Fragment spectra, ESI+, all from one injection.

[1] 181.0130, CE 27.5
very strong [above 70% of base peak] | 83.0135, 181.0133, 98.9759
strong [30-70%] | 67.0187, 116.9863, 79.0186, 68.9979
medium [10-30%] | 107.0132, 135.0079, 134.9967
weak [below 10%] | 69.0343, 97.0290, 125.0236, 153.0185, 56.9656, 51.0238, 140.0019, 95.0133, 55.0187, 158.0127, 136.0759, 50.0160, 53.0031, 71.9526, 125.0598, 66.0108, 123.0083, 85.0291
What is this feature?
Precursor loses CH2O2 to 135.0079, C2H2O3 to 107.0132. By mass alone: 125.0236 C6H5O3+, 97.0290 C5H5O2+.

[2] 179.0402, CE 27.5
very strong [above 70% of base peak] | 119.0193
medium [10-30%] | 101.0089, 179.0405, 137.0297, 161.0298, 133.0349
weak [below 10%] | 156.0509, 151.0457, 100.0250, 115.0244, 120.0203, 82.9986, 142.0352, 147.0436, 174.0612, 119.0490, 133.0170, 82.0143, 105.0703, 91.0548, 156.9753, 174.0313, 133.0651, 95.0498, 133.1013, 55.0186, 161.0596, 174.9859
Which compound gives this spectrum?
Precursor loses H2O to 161.0298, C2H2O to 137.0297, CH2O2 to 133.0349, C2H4O2 to 119.0193.

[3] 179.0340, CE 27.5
very strong [above 70% of base peak] | 179.0341 [precursor]
strong [30-70%] | 149.0236 [C8H5O3+ (CH2O lost)]
medium [10-30%] | 151.0392 [C8H7O3+ (CO lost)], 105.0341 [C7H5O+ (C2H2O3 lost)], 108.0212 [C6H4O2+•]
weak [below 10%] | 133.1014, 95.0498 [C6H7O+ (C3O3 lost)], 65.0395 [C5H5+], 121.0287 [C7H5O2+ (C2H2O2 lost)], 105.0704, 91.0550 [C7H7+ (C2O4 lost)], 107.0860, 123.0444 [C7H7O2+ (C2O2 lost)], 79.0551 [C6H7+ (C3O4 lost)], 154.0263, 67.0550, 161.0964, 93.0706, 111.0444, 68.9979 [C3HO2+], 57.0344, 121.0398, 147.0441, 119.0492, 136.0156, 55.0188 [C3H3O+], 119.0859, 53.0395
Best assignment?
Likely formula C9H6O4 ([M+H]+, ion C9H7O4+). (p = 0.72).

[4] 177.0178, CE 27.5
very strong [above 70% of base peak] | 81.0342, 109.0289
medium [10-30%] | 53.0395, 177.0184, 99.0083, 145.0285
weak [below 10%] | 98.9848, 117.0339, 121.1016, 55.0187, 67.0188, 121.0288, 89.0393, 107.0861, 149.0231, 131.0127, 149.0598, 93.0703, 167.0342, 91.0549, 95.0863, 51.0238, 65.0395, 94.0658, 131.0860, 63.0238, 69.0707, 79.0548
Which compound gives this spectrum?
Composition C9H5O4+; not identified further.

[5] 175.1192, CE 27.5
very strong [above 70% of base peak] | 70.0660 [C4H8N+]
medium [10-30%] | 60.0565, 116.0710 [C5H10NO2+ (CH5N3 lost)], 175.1194 [precursor], 112.0762
weak [below 10%] | 130.0976 [C5H12N3O+ (CH3NO lost)], 119.0193, 158.0925 [C6H12N3O2+ (NH3 lost)], 133.0348, 72.0816 [C4H10N+], 101.0089, 132.0210, 112.0873, 84.0815, 103.0246, 56.9656, 145.0349, 71.0500, 85.0143, 158.0604, 132.0448, 151.0456, 57.0344, 130.0655, 137.0296, 157.0348, 98.9759, 98.9848
Identity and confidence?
Tentatively Arginine, NC(N)=NCCCC(N)C(=O)O (C6H14N4O2, [M+H]+). (p = 0.67).
Structure candidates for C6H14N4O2 [M+H]+, most likely first: Arginine, NC(N)=NCCCC(N)C(=O)O: 0.67 | other: 0.33

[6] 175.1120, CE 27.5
very strong [above 70% of base peak] | 98.9848, 57.0344 [C3H5O+]
strong [30-70%] | 119.0859 [C9H11+ (C3H4O lost)], 175.1120 [precursor]
medium [10-30%] | 105.0705 [C8H9+ (C4H6O lost)], 91.0549 [C7H7+ (C5H8O lost)], 133.1014 [C10H13+ (C2H2O lost)]
weak [below 10%] | 56.9657, 157.1017 [C12H13+ (H2O lost)], 147.1169 [C11H15+ (CO lost)], 117.0703 [C9H9+ (C3H6O lost)], 147.0811 [C10H11O+ (C2H4 lost)], 81.0704 [C6H9+ (C6H6O lost)], 142.0776, 97.0289, 129.0700, 151.9384, 92.9008, 133.0644, 131.0858, 79.0548, 95.0862, 144.1018, 55.0551, 74.9317, 127.0394, 67.0550, 119.0494
Best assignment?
Composition C12H15O+; not identified further. (p = 1.00).

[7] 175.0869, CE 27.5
very strong [above 70% of base peak] | 158.0602 [C10H8NO+ (NH3 lost)], 130.0654 [C9H8N+ (CH3NO lost)], 132.0446 [C8H6NO+ (C2H5N lost)]
strong [30-70%] | 70.0659 [C4H8N+], 157.0763 [C10H9N2+ (H2O lost)]
medium [10-30%] | 175.0869 [precursor], 60.0565
weak [below 10%] | 116.0710, 98.9760, 94.0657 [C6H8N+ (C4H3NO lost)], 98.9848, 130.0973, 56.9657, 82.0295, 104.0498, 86.0970, 131.0685, 103.0546, 115.0546, 158.0926, 72.0815, 119.0188, 159.0636, 112.0759, 116.9863, 69.0342, 97.0291, 71.0499
What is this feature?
Likely formula C10H10N2O ([M+H]+, ion C10H11N2O+). (p = 0.82).

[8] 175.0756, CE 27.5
very strong [above 70% of base peak] | 175.0756 [precursor], 160.0521 [C10H8O2+•]
strong [30-70%] | 119.0859 [C9H11+ (C2O2 lost)], 133.1014, 115.0546 [C9H7+ (C2H4O2 lost)]
medium [10-30%] | 105.0704 [C8H9+ (C3H2O2 lost)], 91.0549 [C7H7+ (C4H4O2 lost)], 98.9847, 117.0702 [C9H9+ (C2H2O2 lost)], 132.0571 [C9H8O+•], 143.0495 [C10H7O+ (CH4O lost)], 147.1170, 144.0569 [C10H8O+•], 69.0707
weak [below 10%] | 81.0707, 147.0806 [C10H11O+ (CO lost)], 129.0703 [C10H9+ (CH2O2 lost)], 107.0857, 95.0863, 131.0854 [C10H11+ (CO2 lost)], 55.0551 [C4H7+], 93.0706 [C7H9+ (C4H2O2 lost)], 119.0495 [C8H7O+ (C3H4O lost)], 116.0624, 145.1014, 79.0549, 128.0623, 161.0570
Best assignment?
Composition C11H11O2+; not identified further. (p = 1.00).
Structure candidates, most likely first: Dehydrozingerone, COc1cc(C=CC(C)=O)ccc1O as [M+H-H2O]+: 0.27 | 8-Methoxynaphthalene-1-ol, COc1cccc2cccc(O)c12 as [M+H]+: 0.06 | other: 0.67

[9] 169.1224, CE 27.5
very strong [above 70% of base peak] | 81.0706 [C6H9+ (C4H8O2 lost)]
strong [30-70%] | 95.0861 [C7H11+ (C3H6O2 lost)], 123.1171 [C9H15+ (CH2O2 lost)]
medium [10-30%] | 67.0551 [C5H7+], 93.0705 [C7H9+ (C3H8O2 lost)], 55.0551 [C4H7+], 109.1016 [C8H13+ (C2H4O2 lost)], 133.1013 [C10H13+ (2 H2O lost)], 79.0549 [C6H7+ (C4H10O2 lost)], 151.1120 [C10H15O+ (H2O lost)]
weak [below 10%] | 91.0549 [C7H7+ (C3H10O2 lost)], 71.0499 [C4H7O+ (C6H10O lost)], 141.0547, 105.0704 [C8H9+ (C2H8O2 lost)], 69.0343 [C4H5O+], 69.0707 [C5H9+], 109.0651 [C7H9O+ (C3H8O lost)], 111.0807 [C7H11O+ (C3H6O lost)], 59.0501 [C3H7O+], 107.0859 [C8H11+ (C2H6O2 lost)], 97.0651, 57.0344, 85.0657, 57.0708, 95.0498, 109.0289, 126.0318, 123.0809
What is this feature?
Likely formula C10H16O2 ([M+H]+, ion C10H17O2+). (p = 0.79).

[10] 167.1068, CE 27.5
very strong [above 70% of base peak] | 107.0860 [C8H11+ (C2H4O2 lost)]
strong [30-70%] | 79.0550 [C6H7+ (C4H8O2 lost)], 123.0444 [C7H7O2+ (C3H8 lost)]
medium [10-30%] | 67.0551 [C5H7+], 93.0705 [C7H9+ (C3H6O2 lost)], 78.0472 [C6H6+•], 121.1015 [C9H13+ (CH2O2 lost)], 91.0549 [C7H7+ (C3H8O2 lost)], 149.0963 [C10H13O+ (H2O lost)], 105.0704 [C8H9+ (C2H6O2 lost)], 131.0858 [C10H11+ (2 H2O lost)]
weak [below 10%] | 124.0523, 106.0419, 151.0391, 152.0470, 81.0706 [C6H9+ (C4H6O2 lost)], 95.0497 [C6H7O+ (C4H8O lost)], 121.0167, 107.0497 [C7H7O+ (C3H8O lost)], 109.0652 [C7H9O+ (C3H6O lost)], 55.0188 [C3H3O+], 65.0394 [C5H5+], 121.0651, 83.0499, 55.0551, 144.0327, 167.1065 [precursor], 53.0396
What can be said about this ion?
Likely formula C10H14O2 ([M+H]+, ion C10H15O2+). (p = 0.84).
Structure candidates for C10H14O2 [M+H]+, most likely first: 5-[(1E,3E)-hexa-1,3-dienyl]oxolan-2-one, CCC=CC=CC1CCC(=O)O1: 0.10 | 5-cyclohex-3-en-1-yloxolan-2-one, O=C1CCC(C2CC=CCC2)O1: 0.05 | other: 0.85

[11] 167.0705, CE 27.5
very strong [above 70% of base peak] | 121.0288 [C7H5O2+ (C2H6O lost)], 167.0705 [precursor]
strong [30-70%] | 137.0599 [C8H9O2+ (CH2O lost)]
medium [10-30%] | 79.0550 [C6H7+ (C3H4O3 lost)], 107.0860, 149.0600 [C9H9O2+ (H2O lost)], 122.0370 [C7H6O2+•], 93.0705 [C7H9+ (C2H2O3 lost)], 123.0445 [C7H7O2+ (C2H4O lost)], 121.0172
weak [below 10%] | 121.1015, 73.0292 [C3H5O2+ (C6H6O lost)], 144.0322, 94.0419, 107.0497 [C7H7O+ (C2H4O2 lost)], 78.0472, 121.0650 [C8H9O+ (CH2O2 lost)], 149.0964, 55.0551 [C4H7+], 91.0549 [C7H7+ (C2H4O3 lost)], 109.0652 [C7H9O+ (C2H2O2 lost)], 81.0707 [C6H9+ (C3H2O3 lost)], 95.0498 [C6H7O+ (C3H4O2 lost)], 65.0395 [C5H5+], 105.0704 [C8H9+ (CH2O3 lost)], 139.0756 [C8H11O2+ (CO lost)], 124.0522, 67.0551 [C5H7+]
Which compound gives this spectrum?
[M+H]+ of C9H10O3, probably 3-hydroxy-1-(4-hydroxyphenyl)propan-1-one, O=C(CCO)c1ccc(O)cc1. (p = 0.77).
Structure candidates for C9H10O3 [M+H]+, most likely first: 3-hydroxy-1-(4-hydroxyphenyl)propan-1-one, O=C(CCO)c1ccc(O)cc1: 0.77 | other: 0.23

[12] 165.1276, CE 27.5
very strong [above 70% of base peak] | 119.0193, 81.0706 [C6H9+ (C5H8O lost)], 147.1169 [C11H15+ (H2O lost)], 165.1276 [precursor]
strong [30-70%] | 142.0351, 105.0704 [C8H9+ (C3H8O lost)], 119.0859 [C9H11+ (C2H6O lost)], 121.1015 [C9H13+ (C2H4O lost)], 101.0089, 91.0548 [C7H7+ (C4H10O lost)], 79.0550 [C6H7+ (C5H10O lost)], 93.0705 [C7H9+ (C4H8O lost)], 67.0551 [C5H7+ (C6H10O lost)]
medium [10-30%] | 107.0860 [C8H11+ (C3H6O lost)], 95.0861 [C7H11+ (C4H6O lost)], 147.0443, 137.0298, 109.0652 [C7H9O+ (C4H8 lost)], 160.0456, 119.0493, 95.0497 [C6H7O+ (C5H10 lost)], 97.0653 [C6H9O+ (C5H8 lost)], 69.0343 [C4H5O+ (C7H12 lost)], 57.0344 [C3H5O+], 83.0499 [C5H7O+ (C6H10 lost)], 123.0808 [C8H11O+ (C3H6 lost)]
weak [below 10%] | 69.0707 [C5H9+ (C6H8O lost)], 55.0551 [C4H7+]
Best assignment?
Composition C11H17O+; not identified further. (p = 1.00).
Structure candidates for C11H16O [M+H]+, most likely first: undeca-2,5,8-trienal, CCC=CCC=CCC=CC=O: 0.17 | other: 0.83

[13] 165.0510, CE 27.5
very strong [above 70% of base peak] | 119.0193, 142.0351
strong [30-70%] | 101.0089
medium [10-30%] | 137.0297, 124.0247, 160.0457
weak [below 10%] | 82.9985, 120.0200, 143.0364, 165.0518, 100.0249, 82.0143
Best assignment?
Reads as magnesium adduct ion (MgC6H9N2O2+). (p = 0.65).

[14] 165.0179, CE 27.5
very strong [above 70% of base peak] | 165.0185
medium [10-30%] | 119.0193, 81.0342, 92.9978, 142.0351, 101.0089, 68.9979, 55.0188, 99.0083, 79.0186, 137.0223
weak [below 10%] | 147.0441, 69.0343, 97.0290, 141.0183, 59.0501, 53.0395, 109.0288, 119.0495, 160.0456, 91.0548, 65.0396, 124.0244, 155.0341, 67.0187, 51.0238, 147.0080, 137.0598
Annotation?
Precursor loses CO to 137.0223, C3H2O3 to 79.0186. By mass alone: 109.0288 C6H5O2+, 99.0083 C4H3O3+, 97.0290 C5H5O2+.

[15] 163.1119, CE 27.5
very strong [above 70% of base peak] | 131.0494, 103.0548 [C8H7+ (C3H8O lost)], 163.1119 [precursor]
strong [30-70%] | 145.1013 [C11H13+ (H2O lost)], 121.1015 [C9H13+ (C2H2O lost)], 93.0705 [C7H9+ (C4H6O lost)], 81.0706 [C6H9+ (C5H6O lost)], 79.0550 [C6H7+ (C5H8O lost)], 107.0860 [C8H11+ (C3H4O lost)], 135.0444
medium [10-30%] | 105.0704 [C8H9+ (C3H6O lost)], 119.0860 [C9H11+ (C2H4O lost)], 91.0549 [C7H7+ (C4H8O lost)], 133.0286, 95.0497 [C6H7O+ (C5H8 lost)], 89.0392 [C7H5+ (C4H10O lost)], 117.0703 [C9H9+ (C2H6O lost)], 107.0496 [C7H7O+ (C4H8 lost)], 127.0757, 109.0651 [C7H9O+ (C4H6 lost)], 67.0550 [C5H7+ (C6H8O lost)], 135.0805 [C9H11O+ (C2H4 lost)]
weak [below 10%] | 121.0653 [C8H9O+ (C3H6 lost)], 135.1170 [C10H15+ (CO lost)], 130.0778, 117.0339, 53.0395 [C4H5+], 55.0187 [C3H3O+]
Best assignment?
Composition C11H15O+; not identified further. (p = 1.00).
Structure candidates for C11H16O2 [M+H-H2O]+, most likely first: Dihydroactinidiolide, CC1(C)CCCC2(C)OC(=O)C=C12: 0.04 | 3-hydroxy-3,7-dimethyl-2,3a,4,7a-tetrahydro-1H-inden-5-one, CC1=CC(=O)CC2C1CCC2(C)O: 0.04 | CCC(O)C=CC=CC=CC(C)=O (in silico): 0.03 | other: 0.89

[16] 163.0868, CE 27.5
very strong [above 70% of base peak] | 163.0868 [precursor]
medium [10-30%] | 145.0762 [C9H9N2+ (H2O lost)], 133.0763 [C8H9N2+ (CH2O lost)]
weak [below 10%] | 135.0443, 89.0393 [C7H5+ (C2H6N2O lost)], 117.0339 [C8H5O+ (CH6N2 lost)], 145.0285, 118.0655 [C8H8N+ (CH3NO lost)], 146.0844 [C9H10N2+•], 107.0499 [C7H7O+ (C2H4N2 lost)], 79.0549 [C6H7+ (C3H4N2O lost)], 121.0171, 56.9656, 132.0810, 92.0500 [C6H6N+ (C3H5NO lost)], 130.0653, 70.0658, 117.0577, 53.0395, 85.0293, 91.0546, 98.9760
What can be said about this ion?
Likely formula C9H10N2O ([M+H]+, ion C9H11N2O+). (p = 0.84).

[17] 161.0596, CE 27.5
very strong [above 70% of base peak] | 133.0649 [C9H9O+ (CO lost)]
strong [30-70%] | 105.0703 [C8H9+ (C2O2 lost)], 161.0598 [precursor], 119.0858
medium [10-30%] | 118.0416 [C8H6O+•], 79.0549 [C6H7+ (C4H2O2 lost)], 103.0547 [C8H7+ (C2H2O2 lost)], 133.1013, 91.0549 [C7H7+ (C3H2O2 lost)]
weak [below 10%] | 65.0394, 93.0706, 81.0705, 90.0472, 117.0702, 53.0395, 66.0473, 95.0498, 115.0546, 131.0856, 134.0683, 67.0551, 55.0188, 105.0453, 146.0728, 55.0550, 118.0652, 102.0468, 115.0953
Annotation?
Likely formula C10H10O3 ([M+H-H2O]+, ion C10H9O2+). (p = 0.77).
Structure candidates for C10H10O3 [M+H-H2O]+, most likely first: 3-Methoxycinnamic acid, COc1cccc(C=CC(=O)O)c1: 0.10 | other: 0.90

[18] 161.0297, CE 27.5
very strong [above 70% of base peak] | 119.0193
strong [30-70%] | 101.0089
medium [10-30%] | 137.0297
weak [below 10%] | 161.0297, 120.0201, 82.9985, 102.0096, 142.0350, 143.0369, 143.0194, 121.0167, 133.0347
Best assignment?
Reads as magnesium adduct ion (MgC4H9O5+). (p = 0.83).

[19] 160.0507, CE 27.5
very strong [above 70% of base peak] | 160.0508 [precursor]
medium [10-30%] | 132.0559 [C7H6N3+ (CO lost)]
weak [below 10%] | 114.0919, 105.0453 [C6H5N2+ (C2HNO lost)], 135.0557, 92.0501 [C6H6N+ (C2N2O lost)], 105.0704, 118.0658, 56.9657, 96.0814, 118.9677, 91.0549, 132.0811, 142.0864, 98.9759, 114.1282, 106.0128, 116.9864, 55.0187 [C3H3O+], 55.0551, 65.0393 [C5H5+ (C3HN3O lost)], 90.0344 [C6H4N+ (C2H2N2O lost)], 118.0127, 119.0193, 122.0310, 128.1072, 154.9650, 83.0498
Best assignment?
Likely formula C8H5N3O ([M+H]+, ion C8H6N3O+). (p = 0.72).
Structure candidates for C8H5N3O [M+H]+, most likely first: 2-isocyanato-1H-benzimidazole, O=C=Nc1nc2ccccc2[nH]1: 0.09 | N=C1N=c2ccccc2=NC1=O (in silico): 0.03 | other: 0.88

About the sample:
Source given for the study: Rhynchosia volubilis
MS platform: Q Exactive
Dataset: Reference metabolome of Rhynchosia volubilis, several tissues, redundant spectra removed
